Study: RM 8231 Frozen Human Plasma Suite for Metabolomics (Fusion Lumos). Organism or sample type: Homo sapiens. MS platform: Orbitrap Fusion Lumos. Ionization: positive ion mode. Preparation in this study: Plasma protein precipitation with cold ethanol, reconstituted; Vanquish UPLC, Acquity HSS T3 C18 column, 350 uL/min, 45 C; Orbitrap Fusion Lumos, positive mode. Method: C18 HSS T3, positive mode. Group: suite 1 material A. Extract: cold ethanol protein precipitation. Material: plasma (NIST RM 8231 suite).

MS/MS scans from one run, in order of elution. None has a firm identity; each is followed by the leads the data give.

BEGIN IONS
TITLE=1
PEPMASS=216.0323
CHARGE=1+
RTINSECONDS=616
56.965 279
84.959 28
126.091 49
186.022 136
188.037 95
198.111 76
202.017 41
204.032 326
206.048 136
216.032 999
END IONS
Reads as calcium adduct ion (CaC10H10NO2+). Confidence 0.59.

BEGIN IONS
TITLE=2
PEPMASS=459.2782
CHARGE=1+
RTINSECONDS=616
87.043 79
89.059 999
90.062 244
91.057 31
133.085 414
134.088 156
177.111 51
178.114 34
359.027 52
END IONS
[M+H]+ of C20H42O11, probably decaethylene glycol, OCCOCCOCCOCCOCCOCCOCCOCCOCCOCCO. Likely class: Organooxygen compounds. Confidence 0.85.
Peak assignments: m/z 87.043 C4H7O2+ | m/z 89.059 C4H9O2+ | m/z 133.085 C6H13O3+ | m/z 177.111 C8H17O4+
Structure candidates for C20H42O11 [M+H]+, most likely first: decaethylene glycol, OCCOCCOCCOCCOCCOCCOCCOCCOCCOCCO, p=0.85 | not listed, p=0.15

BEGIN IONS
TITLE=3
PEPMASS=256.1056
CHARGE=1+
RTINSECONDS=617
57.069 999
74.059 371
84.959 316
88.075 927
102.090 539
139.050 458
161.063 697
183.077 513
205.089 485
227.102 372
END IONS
Small ions: 102.090 C5H12NO+, 88.075 C4H10NO+, 74.059 C3H8NO+, 57.069 C4H9+.

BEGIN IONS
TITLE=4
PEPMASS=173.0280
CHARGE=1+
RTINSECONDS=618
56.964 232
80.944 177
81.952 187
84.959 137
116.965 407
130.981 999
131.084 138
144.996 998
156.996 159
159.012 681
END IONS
Reads as inorganic or metal-containing ion. A better scan would help confirm this. Confidence 0.78.

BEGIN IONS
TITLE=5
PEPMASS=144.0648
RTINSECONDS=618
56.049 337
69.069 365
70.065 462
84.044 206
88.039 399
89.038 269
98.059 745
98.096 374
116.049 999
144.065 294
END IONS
Tentative composition C6H10NO3+. Confidence 0.69.
Peak assignments: m/z 56.049 C3H6N+ (loss of C3H4O3) | m/z 69.069 C5H9+ (loss of CHNO3) | m/z 70.065 C4H8N+ (loss of C2H2O3) | m/z 84.044 C4H6NO+ (loss of C2H4O2) | m/z 88.039 C3H6NO2+ (loss of C3H4O) | m/z 98.059 C5H8NO+ (loss of CH2O2) | m/z 144.065 C6H10NO3+ (precursor)

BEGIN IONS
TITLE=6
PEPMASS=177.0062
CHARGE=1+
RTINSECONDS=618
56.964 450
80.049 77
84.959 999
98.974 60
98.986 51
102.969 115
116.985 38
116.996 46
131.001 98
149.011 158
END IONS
Reads as calcium adduct ion (CaC4H9O5+). Confidence 0.90.

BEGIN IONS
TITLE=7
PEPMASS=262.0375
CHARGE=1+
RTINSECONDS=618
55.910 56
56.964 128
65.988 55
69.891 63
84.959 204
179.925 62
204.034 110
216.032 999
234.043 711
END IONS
Neutral losses: CO to 234.043, CH2O2 to 216.032. Formula candidates: C11H14Cl2NO2+ (score 0.14, explains 47%).

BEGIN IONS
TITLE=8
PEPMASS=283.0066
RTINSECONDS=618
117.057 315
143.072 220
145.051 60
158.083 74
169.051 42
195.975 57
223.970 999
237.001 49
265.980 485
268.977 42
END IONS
Tentatively 5-Bromo-tryptophan, NC(Cc1c[nH]c2ccc(Br)cc12)C(=O)O or a related isomer (C11H11BrN2O2, [M+H]+). Likely class: Indoles and derivatives. Confidence 0.51.
Peak assignments: m/z 117.057 C8H7N+• | m/z 143.072 C10H9N+• | m/z 195.975 C8H7BrN+ (loss of C3H5NO2) | m/z 223.970 C9H7BrNO+ (loss of C2H5NO) | m/z 237.001 C10H10BrN2+ (loss of CH2O2) | m/z 265.980 C11H9BrNO2+ (loss of NH3)
Structure candidates for C11H11BrN2O2 [M+H]+, most likely first: 5-Bromo-tryptophan, NC(Cc1c[nH]c2ccc(Br)cc12)C(=O)O, p=0.22 | 2-amino-3-(6-bromo-1H-indol-3-yl)propanoic acid, NC(Cc1c[nH]c2cc(Br)ccc12)C(=O)O, p=0.18 | not listed, p=0.60
